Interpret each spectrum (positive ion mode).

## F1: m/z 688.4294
{"productMz": [83.0484, 102.0882, 123.0798, 124.0804, 127.0774, 144.1012, 145.1062, 170.1182, 176.9948, 233.1531, 258.1645, 276.9523, 365.2303, 425.2476, 450.2826, 486.3161, 508.3459, 509.3143, 526.3485, 527.2254, 527.3273, 528.3347, 534.0262, 544.3476, 545.3543, 600.1129, 622.0342, 688.4211], "height": [8, 14, 7, 7, 13, 100, 7, 10, 7, 10, 6, 6, 6, 6, 6, 10, 10, 6, 32, 6, 17, 6, 6, 39, 10, 7, 17, 10], "label": ["C5H7O+", "", "C8H11O+", "", "", "C7H14NO2+", "", "C9H16NO2+", "", "C15H21O2+", "", "", "C21H33O5+", "", "", "", "", "C28H45O8+", "", "", "", "C24H50NO11+", "", "C28H50NO9+", "C25H53O12+", "", "", "C35H62NO12+ precursor"]}
-> Tentative composition C35H62NO12+. It comes off at 3.8 min.

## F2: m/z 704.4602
{"productMz": [83.0490, 84.0809, 87.0432, 100.0761, 102.0517, 102.0900, 115.0727, 123.0811, 127.0742, 144.1017, 145.1050, 158.1176, 233.1551, 365.1342, 365.2311, 407.0565, 450.2783, 508.3259, 509.3273, 510.3426, 526.3345, 527.3425, 528.3700, 544.3450, 545.3525, 644.0038, 702.4493, 704.4589], "height": [18, 4, 7, 4, 4, 7, 5, 9, 15, 100, 14, 4, 7, 7, 9, 4, 4, 12, 6, 6, 23, 4, 4, 36, 16, 4, 9, 7], "label": ["C5H7O+", "C5H10N+", "C4H7O2+", "C5H10NO+", "", "", "", "C8H11O+", "C7H11O2+", "C7H14NO2+", "", "C8H16NO2+", "C15H21O2+", "", "C21H33O5+", "", "", "", "", "C28H48NO7+", "", "C25H51O11+", "", "", "C25H53O12+", "", "", "C36H66NO12+ precursor"]}
-> Tentative composition C36H66NO12+. It comes off at 3.9 min.

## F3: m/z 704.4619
{"productMz": [83.0499, 102.0924, 123.0809, 127.0774, 142.9379, 144.1012, 145.1062, 302.2027, 337.1071, 365.1398, 365.2297, 486.3246, 508.3334, 509.3304, 510.3464, 526.3305, 527.3331, 528.3544, 544.2681, 544.3477, 545.3494, 546.3565, 547.3749, 645.0206, 670.4172, 686.4398, 702.4402, 704.4522], "height": [9, 10, 9, 12, 3, 100, 8, 4, 3, 3, 3, 2, 22, 5, 5, 10, 4, 5, 3, 34, 16, 6, 4, 2, 2, 3, 11, 5], "label": ["C5H7O+", "C5H12NO+", "C8H11O+", "", "", "C7H14NO2+", "", "", "", "", "", "", "", "C25H49O10+", "C28H48NO7+", "", "", "C28H50NO8+", "", "C28H50NO9+", "", "", "", "", "", "", "", "C36H66NO12+ precursor"]}
-> Tentative composition C36H66NO12+. It comes off at 3.9 min.

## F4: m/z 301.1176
{"productMz": [169.0750, 170.0914, 183.0921, 185.1133, 187.0901, 197.0652, 198.0774, 199.0862, 211.0857, 212.0934, 213.1011, 225.0659, 226.0735, 227.0772, 227.1193, 228.1215, 229.0980, 239.0832, 240.0891, 241.0978, 242.1032, 255.1125, 256.1165, 257.1298, 283.1057, 284.1130, 285.1235, 301.1169], "height": [7, 13, 6, 6, 7, 6, 12, 5, 8, 7, 25, 9, 20, 7, 17, 4, 12, 10, 8, 65, 16, 85, 15, 6, 100, 10, 5, 97], "label": ["C11H9N2+", "", "C12H11N2+", "", "", "", "C9H12NO4+", "C12H11N2O+", "C13H11N2O+ (C3H6O3 lost)", "C10H14NO4+ (C6H3N lost)", "C13H13N2O+ (C3H4O3 lost)", "C13H9N2O2+ (C3H8O2 lost)", "", "", "C14H15N2O+ (C2H2O3 lost)", "", "C13H13N2O2+ (C3H4O2 lost)", "C14H11N2O2+ (C2H6O2 lost)", "", "C14H13N2O2+ (C2H4O2 lost)", "", "C15H15N2O2+ (CH2O2 lost)", "", "C15H17N2O2+ (CO2 lost)", "C16H15N2O3+ (H2O lost)", "", "", "C16H17N2O4+ precursor"]}
-> C16H17N2O4+; most likely C16H16N2O4 as [M+H]+. No structure assigned. It comes off at 3.5 min.
Chance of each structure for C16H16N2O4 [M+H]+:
C=CC1=C(C)C(=CC2=NC(=O)C(CCC(=O)O)=C2C)NC1=O: 15%
not listed: 85%

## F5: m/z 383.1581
{"productMz": [79.0549, 137.0530, 167.0728, 177.0167, 181.0879, 215.0969, 226.1357, 233.1500, 236.2497, 243.9424, 261.1130, 265.1028, 272.9077, 272.9264, 303.0150, 303.0481, 310.1230, 324.1081, 325.1072, 325.1328, 326.1248, 329.3006, 331.1884, 343.9506, 369.0179, 381.1361, 381.1797, 383.1573], "height": [3, 3, 3, 3, 3, 2, 3, 3, 3, 3, 3, 3, 3, 3, 3, 4, 3, 22, 4, 3, 4, 3, 2, 3, 3, 3, 4, 100], "label": ["C6H7+", "", "", "C7H6NaO4+", "", "", "", "", "", "", "C15H17O4+", "C12H18NaO5+", "", "", "", "", "", "", "C17H18NaO5+ (C2H6N2 lost)", "", "", "", "", "", "", "", "", "C19H24N2NaO5+ precursor"]}
-> Tentative composition C19H24N2NaO5+. Another ion of the same compound would help confirm this. It comes off at 3.8 min.

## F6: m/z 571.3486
{"productMz": [145.1039, 147.1203, 175.1435, 185.1310, 197.0839, 199.1495, 213.1620, 227.1783, 235.1745, 239.1743, 240.1866, 247.1674, 259.1669, 337.2386, 355.2618, 356.2687, 373.2740, 374.2788, 375.2848, 391.2825, 392.2845, 409.2952, 456.5310, 487.5482, 500.2541, 506.3641, 523.5712], "height": [3, 5, 2, 4, 2, 3, 7, 3, 3, 2, 3, 4, 3, 4, 100, 30, 76, 31, 6, 8, 4, 4, 3, 2, 2, 2, 2], "label": ["", "", "", "", "", "", "", "", "", "", "", "", "", "", "", "", "C24H37O3+", "", "", "C24H39O4+", "", "C24H41O5+", "", "", "", "", ""]}
-> Ion formula C30H51O10+; adduct and structure open. Class: Steroids and steroid derivatives. It comes off at 4.1 min.

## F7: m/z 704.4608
{"productMz": [83.0490, 89.0600, 102.0528, 102.0909, 115.0750, 123.0830, 127.0742, 144.1013, 145.1052, 170.1172, 193.1187, 233.1533, 365.1310, 365.2332, 407.0544, 508.3269, 526.3361, 527.3422, 528.3538, 544.3444, 545.3519, 546.3587, 588.7359, 621.9630, 644.0090, 672.4219, 702.4434, 704.4590], "height": [17, 6, 4, 12, 6, 10, 19, 100, 6, 4, 3, 8, 7, 6, 7, 16, 15, 5, 5, 39, 6, 7, 3, 3, 10, 3, 11, 4], "label": ["C5H7O+", "C4H9O2+", "", "C5H12NO+", "C6H11O2+", "", "C7H11O2+", "C7H14NO2+", "", "C9H16NO2+", "", "C15H21O2+", "", "C21H33O5+", "", "", "C28H48NO8+", "", "C28H50NO8+", "", "C25H53O12+", "", "", "", "", "", "", "C36H66NO12+ precursor"]}
-> Tentative composition C36H66NO12+. It comes off at 4.0 min.

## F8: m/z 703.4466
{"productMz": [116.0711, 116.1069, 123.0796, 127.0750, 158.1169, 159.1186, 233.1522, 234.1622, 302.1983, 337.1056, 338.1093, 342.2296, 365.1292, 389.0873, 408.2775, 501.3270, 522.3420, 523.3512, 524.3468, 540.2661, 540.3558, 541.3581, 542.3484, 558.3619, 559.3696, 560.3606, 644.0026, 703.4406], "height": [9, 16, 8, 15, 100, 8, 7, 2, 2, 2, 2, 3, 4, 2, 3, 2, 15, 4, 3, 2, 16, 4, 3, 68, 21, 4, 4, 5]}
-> Formula candidates: C46H59N2O4+ (score 0.12, explains 93%). Small ions: 116.0711 C5H10NO2+. It comes off at 3.8 min.

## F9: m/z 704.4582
{"productMz": [83.0492, 102.0910, 113.0603, 127.0764, 144.1013, 145.1044, 158.1148, 193.1182, 233.1545, 302.2037, 307.1858, 365.1365, 365.2280, 383.2535, 508.2809, 508.3257, 509.3273, 510.3336, 526.3402, 527.3331, 528.3560, 544.3505, 545.3497, 546.3606, 644.0107, 645.4219, 702.4445, 704.4604], "height": [17, 11, 5, 8, 100, 14, 7, 4, 10, 4, 4, 10, 7, 4, 6, 16, 10, 4, 32, 12, 5, 60, 15, 7, 10, 4, 17, 11], "label": ["C5H7O+", "C5H12NO+", "C6H9O2+", "C7H11O2+", "C7H14NO2+", "", "", "", "C15H21O2+", "", "", "C22H21O5+", "C28H29+", "", "", "", "", "", "C28H48NO8+", "", "C28H50NO8+", "C28H50NO9+", "C25H53O12+", "C28H52NO9+", "", "C34H61O11+ (C2H5NO lost)", "", "C36H66NO12+ precursor"]}
-> Tentative composition C36H66NO12+. It comes off at 3.9 min.

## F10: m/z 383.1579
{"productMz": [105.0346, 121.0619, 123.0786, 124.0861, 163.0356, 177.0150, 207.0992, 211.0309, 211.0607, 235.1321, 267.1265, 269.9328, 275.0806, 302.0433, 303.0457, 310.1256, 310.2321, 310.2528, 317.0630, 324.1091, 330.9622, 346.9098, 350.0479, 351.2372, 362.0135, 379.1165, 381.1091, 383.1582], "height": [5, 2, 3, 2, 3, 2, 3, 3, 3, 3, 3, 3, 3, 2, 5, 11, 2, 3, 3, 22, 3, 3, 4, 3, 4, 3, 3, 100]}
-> Tentative composition C19H24N2NaO5+. Another ion of the same compound would help confirm this. It comes off at 3.8 min.

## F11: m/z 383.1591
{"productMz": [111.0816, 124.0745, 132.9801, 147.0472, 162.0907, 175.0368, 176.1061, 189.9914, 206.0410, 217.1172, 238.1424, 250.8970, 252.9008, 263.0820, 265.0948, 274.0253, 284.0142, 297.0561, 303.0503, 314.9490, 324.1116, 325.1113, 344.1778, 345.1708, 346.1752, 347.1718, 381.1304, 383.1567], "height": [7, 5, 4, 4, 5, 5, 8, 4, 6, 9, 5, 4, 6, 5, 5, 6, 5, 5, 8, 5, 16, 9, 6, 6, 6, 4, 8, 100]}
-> Ion formula C19H24N2NaO5+; adduct and structure open. Another ion of the same compound would help confirm this. It comes off at 3.8 min.

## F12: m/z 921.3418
{"productMz": [103.0509, 239.1064, 271.0991, 281.1253, 297.1236, 298.1286, 299.1382, 344.1721, 346.9399, 391.0939, 449.1868, 459.1748, 476.1932, 583.1782, 583.2547, 584.2658, 585.2651, 619.2261, 680.7422, 730.7668, 742.2706, 745.3022, 746.3058, 759.2839, 760.2847, 803.6808, 903.3193, 921.3368], "height": [7, 9, 7, 7, 75, 16, 11, 9, 7, 9, 9, 9, 8, 7, 100, 62, 21, 9, 7, 7, 8, 28, 23, 28, 15, 9, 7, 70], "label": ["", "C16H15O2+", "", "C11H21O8+", "C20H18NaO+", "", "", "", "", "", "", "", "", "", "", "", "", "", "", "", "", "C36H50NaO15+", "", "C36H48NaO16+", "", "", "C42H56NaO20+ (H2O lost)", "C42H58NaO21+ precursor"]}
-> Tentative composition C42H58NaO21+. A better scan would help confirm this. It comes off at 3.9 min.

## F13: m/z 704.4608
{"productMz": [83.0504, 100.0741, 102.0912, 109.0620, 115.0732, 123.0821, 127.0752, 144.1016, 145.1049, 162.1126, 289.1816, 302.2002, 307.1869, 365.1308, 407.0459, 468.2933, 508.3173, 509.3304, 510.3521, 526.3363, 527.3395, 528.3505, 544.3480, 545.3483, 546.3645, 644.0215, 702.4366, 704.4555], "height": [6, 3, 7, 3, 6, 7, 8, 100, 6, 4, 4, 5, 3, 5, 5, 4, 11, 4, 3, 7, 4, 5, 30, 7, 8, 4, 11, 7], "label": ["C5H7O+", "", "C5H12NO+", "", "", "", "C7H11O2+", "C7H14NO2+", "", "C7H16NO3+", "C18H25O3+", "", "", "", "", "", "", "", "", "C28H48NO8+", "C25H51O11+", "", "C28H50NO9+", "", "C28H52NO9+", "", "", "C36H66NO12+ precursor"]}
-> Tentative composition C36H66NO12+. It comes off at 3.9 min.

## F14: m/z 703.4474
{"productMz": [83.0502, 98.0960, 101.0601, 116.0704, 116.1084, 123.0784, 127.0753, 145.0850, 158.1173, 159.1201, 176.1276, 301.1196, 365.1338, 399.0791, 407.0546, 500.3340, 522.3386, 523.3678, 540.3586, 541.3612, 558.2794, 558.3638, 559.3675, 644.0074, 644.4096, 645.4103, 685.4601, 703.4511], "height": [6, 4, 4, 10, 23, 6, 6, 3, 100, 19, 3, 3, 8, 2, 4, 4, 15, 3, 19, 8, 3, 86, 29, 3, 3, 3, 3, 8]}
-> Small ions: 116.0704 C5H10NO2+, 83.0502 C5H7O+. It comes off at 3.8 min.

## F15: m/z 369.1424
{"productMz": [101.0601, 117.0904, 136.1142, 175.1313, 233.1525, 238.0860, 240.1261, 247.9457, 248.9834, 265.9365, 269.9510, 276.0481, 279.1107, 280.1116, 297.1227, 309.9300, 323.0074, 323.1014, 324.1038, 338.9998, 341.0990, 348.9834, 349.0051, 358.6818, 367.1357, 367.2060, 369.1417], "height": [2, 6, 2, 2, 2, 2, 3, 3, 2, 2, 3, 3, 10, 5, 4, 2, 2, 100, 21, 3, 3, 2, 2, 3, 4, 2, 73], "label": ["", "C6H13O2+", "", "", "", "", "", "", "", "", "", "", "", "", "", "", "", "C16H16N2NaO4+ (C2H6O lost)", "", "", "", "", "", "", "", "", ""]}
-> Tentative composition C18H22N2NaO5+. Another ion of the same compound would help confirm this. It comes off at 3.5 min.

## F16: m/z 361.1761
{"productMz": [105.0315, 163.0750, 164.0770, 186.0888, 199.1251, 211.0914, 212.1029, 227.1171, 230.1184, 238.0794, 238.1086, 239.0820, 240.0912, 242.1110, 243.1144, 254.1096, 255.1105, 256.1187, 269.1273, 285.1180, 297.1242, 298.1222, 315.1318, 316.1374, 316.2929, 343.1642, 349.0014, 361.1759], "height": [17, 88, 13, 8, 10, 20, 13, 21, 14, 9, 12, 26, 43, 10, 10, 9, 100, 18, 11, 11, 73, 21, 40, 15, 8, 56, 12, 79], "label": ["", "C10H11O2+", "", "", "", "", "", "C14H15N2O+", "C14H16NO2+", "", "C12H16NO4+", "", "", "", "C14H15N2O2+", "", "", "C12H18NO5+", "C16H17N2O2+ (C3H8O3 lost)", "", "C17H17N2O3+ (C2H8O2 lost)", "", "C17H19N2O4+ (C2H6O lost)", "", "", "C19H23N2O4+ (H2O lost)", "", "C19H25N2O5+ precursor"]}
-> Tentative composition C19H25N2O5+. It comes off at 3.7 min.
Chance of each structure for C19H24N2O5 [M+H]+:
CCOC(=O)C(=NO)C1=NC2(CCCC2)Cc2cc(OC)c(OC)cc21: 38%
not listed: 62%

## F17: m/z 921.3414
{"productMz": [247.9319, 252.1234, 253.1324, 297.1234, 298.1261, 299.1334, 330.1605, 337.1003, 365.1364, 389.2617, 445.1039, 451.9622, 543.9808, 549.0741, 582.2483, 582.3661, 583.2550, 584.2592, 585.2556, 622.0348, 695.7440, 739.9248, 745.3076, 746.3194, 759.2863, 760.2732, 789.9977, 921.3400], "height": [4, 4, 5, 52, 18, 3, 3, 6, 3, 3, 3, 3, 3, 3, 3, 3, 100, 25, 4, 3, 3, 3, 20, 8, 7, 7, 4, 91], "label": ["", "", "", "C20H18NaO+", "", "", "", "", "", "", "", "", "", "", "", "", "", "", "", "", "", "", "", "", "", "", "", "C42H58NaO21+ precursor"]}
-> Tentative composition C42H58NaO21+. A better scan would help confirm this. It comes off at 3.9 min.

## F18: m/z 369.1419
{"productMz": [117.0909, 175.1338, 176.1370, 184.0939, 185.9506, 203.1386, 210.9928, 253.1665, 279.1095, 280.1117, 285.1255, 288.7289, 297.1201, 315.1744, 323.1003, 324.1032, 325.1198, 338.0561, 355.9523, 367.1362, 367.2737, 369.1420], "height": [11, 3, 3, 3, 2, 4, 2, 2, 11, 7, 2, 2, 2, 3, 100, 25, 7, 3, 3, 8, 3, 83], "label": ["C6H13O2+", "", "", "", "", "", "", "", "C15H16N2NaO2+ (C3H6O3 lost)", "", "", "", "", "", "C16H16N2NaO4+ (C2H6O lost)", "", "", "", "", "", "", ""]}
-> Tentative composition C18H22N2NaO5+. Another ion of the same compound would help confirm this. It comes off at 3.5 min.

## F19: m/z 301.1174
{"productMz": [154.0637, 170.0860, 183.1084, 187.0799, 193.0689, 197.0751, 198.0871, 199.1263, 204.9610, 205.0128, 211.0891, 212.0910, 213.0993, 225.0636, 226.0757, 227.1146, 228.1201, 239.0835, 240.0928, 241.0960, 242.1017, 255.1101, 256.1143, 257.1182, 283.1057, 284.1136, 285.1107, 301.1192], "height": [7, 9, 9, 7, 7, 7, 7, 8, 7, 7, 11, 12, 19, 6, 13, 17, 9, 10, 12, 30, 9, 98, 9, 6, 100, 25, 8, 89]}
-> Ion formula C16H17N2O4+; adduct and structure open. A better scan would help confirm this. It comes off at 3.6 min.

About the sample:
Species: Homo sapiens
Mass spectrometer: impact
Preparation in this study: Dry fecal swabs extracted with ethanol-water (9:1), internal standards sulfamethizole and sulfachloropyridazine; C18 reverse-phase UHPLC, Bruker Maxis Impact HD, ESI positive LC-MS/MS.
This injection: method: C18 reverse phase, ESI positive, Maxis Impact HD; time: day 24; clinical group: healthy; extract: ethanol-water (9:1); material: feces
Study: Malawi Legume Study
